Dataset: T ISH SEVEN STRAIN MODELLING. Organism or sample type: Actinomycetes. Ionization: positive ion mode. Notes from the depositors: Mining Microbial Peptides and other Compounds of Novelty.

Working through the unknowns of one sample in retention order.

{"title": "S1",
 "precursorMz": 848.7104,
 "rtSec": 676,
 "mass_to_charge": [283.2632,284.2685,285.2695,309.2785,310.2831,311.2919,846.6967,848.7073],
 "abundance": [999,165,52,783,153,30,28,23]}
Best ion formula, uncertain: C48H96NO10+. The selected precursor is its M+2 isotope peak.

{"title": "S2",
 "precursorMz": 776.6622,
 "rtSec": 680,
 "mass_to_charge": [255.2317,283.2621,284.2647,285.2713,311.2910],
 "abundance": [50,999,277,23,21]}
Best ion formula, uncertain: C44H90NO9+.
Chance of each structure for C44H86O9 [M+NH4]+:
  CCCCCCCCCCCCCCCC(=O)OCCOCCOCCOCCOCCOCCOC(=O)CCCCCCCCCCCCCCC 0.45
  other 0.55
Assigned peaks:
  255.2317: C16H31O2+
  283.2621: C18H35O2+

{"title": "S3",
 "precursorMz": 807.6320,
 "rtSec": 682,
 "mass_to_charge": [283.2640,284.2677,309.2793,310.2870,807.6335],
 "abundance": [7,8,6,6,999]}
Best ion formula, uncertain: C46H88NaO9+. This ion alone may not settle the call.
Assigned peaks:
  283.2640: C18H35O2+
  309.2793: C20H37O2+
  807.6335: C46H88NaO9+ (precursor)

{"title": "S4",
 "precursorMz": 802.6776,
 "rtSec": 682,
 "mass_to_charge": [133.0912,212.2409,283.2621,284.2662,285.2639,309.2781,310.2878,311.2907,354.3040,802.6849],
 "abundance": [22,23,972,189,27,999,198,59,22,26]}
Best ion formula, uncertain: C46H92NO9+.
Chance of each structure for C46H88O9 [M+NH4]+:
  CCCCCCCCC=CCCCCCCCC(=O)OCCOCCOCCOCCOCCOCCOC(=O)CCCCCCCCCCCCCCC (in silico) 0.19
  other 0.81
Assigned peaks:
  283.2621: C18H35O2+
  309.2781: C20H37O2+

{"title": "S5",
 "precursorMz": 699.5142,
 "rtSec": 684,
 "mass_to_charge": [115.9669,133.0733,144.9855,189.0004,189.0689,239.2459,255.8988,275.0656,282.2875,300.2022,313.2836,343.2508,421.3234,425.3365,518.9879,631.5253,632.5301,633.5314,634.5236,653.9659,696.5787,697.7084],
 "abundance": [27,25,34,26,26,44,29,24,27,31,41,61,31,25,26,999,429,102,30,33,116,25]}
Likely inorganic or metal-containing ion.

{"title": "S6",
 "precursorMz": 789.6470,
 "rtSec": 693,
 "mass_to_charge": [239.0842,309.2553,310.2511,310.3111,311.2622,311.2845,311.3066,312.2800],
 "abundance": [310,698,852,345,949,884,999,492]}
Tentatively the lipid PC O-36:2 (C44H86NO7P, [M+NH4]+).
Assigned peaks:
  310.3111: C20H40NO+
  311.3066: C19H39N2O+

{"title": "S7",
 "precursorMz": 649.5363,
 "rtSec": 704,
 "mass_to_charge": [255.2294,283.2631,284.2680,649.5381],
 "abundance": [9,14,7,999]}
Likely formula C38H74O6 ([M+Na]+, ion C38H74NaO6+). This ion alone may not settle the call.
Assigned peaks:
  255.2294: C16H31O2+
  283.2631: C18H35O2+
  649.5381: C38H74NaO6+ (precursor)

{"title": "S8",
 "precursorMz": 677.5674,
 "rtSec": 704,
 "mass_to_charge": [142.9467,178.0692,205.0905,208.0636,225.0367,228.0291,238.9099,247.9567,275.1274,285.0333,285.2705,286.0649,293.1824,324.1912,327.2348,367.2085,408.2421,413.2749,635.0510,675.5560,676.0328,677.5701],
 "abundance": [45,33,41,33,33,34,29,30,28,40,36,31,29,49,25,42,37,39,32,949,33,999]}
Best ion formula, uncertain: C40H78NaO6+. This ion alone may not settle the call.

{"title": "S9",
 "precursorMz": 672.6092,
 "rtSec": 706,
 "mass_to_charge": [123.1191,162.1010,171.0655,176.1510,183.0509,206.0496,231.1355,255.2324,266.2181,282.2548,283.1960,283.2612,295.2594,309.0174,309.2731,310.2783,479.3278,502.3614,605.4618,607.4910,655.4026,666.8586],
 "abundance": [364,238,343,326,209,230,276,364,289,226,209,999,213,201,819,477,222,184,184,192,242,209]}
Best ion formula, uncertain: C40H82NO6+. This scan alone may not settle the call. Much of the strong signal is not assigned to this ion.

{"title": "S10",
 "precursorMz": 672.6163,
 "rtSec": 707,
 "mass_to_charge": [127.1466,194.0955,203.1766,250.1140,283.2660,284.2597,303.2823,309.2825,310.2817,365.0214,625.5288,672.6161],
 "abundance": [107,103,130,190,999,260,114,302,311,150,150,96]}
Best ion formula, uncertain: C40H82NO6+. This scan alone may not settle the call.

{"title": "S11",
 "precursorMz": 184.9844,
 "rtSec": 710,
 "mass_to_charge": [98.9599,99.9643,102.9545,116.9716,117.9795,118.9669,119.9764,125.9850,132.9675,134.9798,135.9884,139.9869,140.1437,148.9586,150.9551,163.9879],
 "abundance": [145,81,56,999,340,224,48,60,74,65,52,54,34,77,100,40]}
Likely inorganic or metal-containing ion.

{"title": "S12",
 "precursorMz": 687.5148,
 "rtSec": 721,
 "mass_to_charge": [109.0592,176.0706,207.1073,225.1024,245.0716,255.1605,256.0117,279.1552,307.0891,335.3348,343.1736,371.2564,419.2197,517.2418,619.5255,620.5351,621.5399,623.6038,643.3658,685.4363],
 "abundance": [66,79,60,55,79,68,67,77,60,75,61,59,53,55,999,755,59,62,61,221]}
Likely inorganic or metal-containing ion.

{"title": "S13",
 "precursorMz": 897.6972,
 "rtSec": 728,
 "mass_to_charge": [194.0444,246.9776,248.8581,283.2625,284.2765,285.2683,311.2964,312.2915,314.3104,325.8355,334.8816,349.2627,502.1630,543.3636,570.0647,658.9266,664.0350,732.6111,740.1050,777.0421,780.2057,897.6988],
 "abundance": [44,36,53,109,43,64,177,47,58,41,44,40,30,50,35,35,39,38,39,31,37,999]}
The ion is C50H98NaO11+. This ion alone may not settle the call.
